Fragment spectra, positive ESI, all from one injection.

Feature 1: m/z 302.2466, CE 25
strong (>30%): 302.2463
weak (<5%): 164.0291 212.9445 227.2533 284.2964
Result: Composition C18H33NNaO+; not identified further. This ion alone may not settle the call. It comes off at 2.5 min.

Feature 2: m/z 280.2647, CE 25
strong (>30%): 245.2274 [C18H29+ loss of H2O + NH3] 263.2379 280.2645 [C18H34NO+ (precursor)]
medium (5-30%): 81.0708 [C6H9+] 83.0865 [C6H11+] 95.0864 [C7H11+] 97.1021 [C7H13+] 109.1020 [C8H13+] 123.1178 [C9H15+] 135.1174 [C10H15+] 137.1331 [C10H17+] 149.1330 [C11H17+] 163.1486 [C12H19+] 165.1646 [C12H21+]
Result: Composition C18H34NO+; not identified further. Confidence 1.00. It comes off at 2.5 min.

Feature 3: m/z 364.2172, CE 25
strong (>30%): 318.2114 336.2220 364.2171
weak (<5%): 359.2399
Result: Ranked ion formulas (unconfirmed): C17H34NO5S+ 0.84. Top candidate: [M+H]+ of C17H33NO5S. Under C17H34NO5S+: fragment formulas: 336.2220 C16H34NO4S+, 318.2114 C16H32NO3S+. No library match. It comes off at 2.5 min.

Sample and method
Mass spectrometer: Thermo Q Exactive Plus Orbitrap
Sample metadata: method: positive mode, reversed phase C18; run type: pooled QC; material: Liver; chromatography: Reversed phase; ACQUITY UPLC CSH C18 (100 x 2.1mm,1.7um)
Dataset: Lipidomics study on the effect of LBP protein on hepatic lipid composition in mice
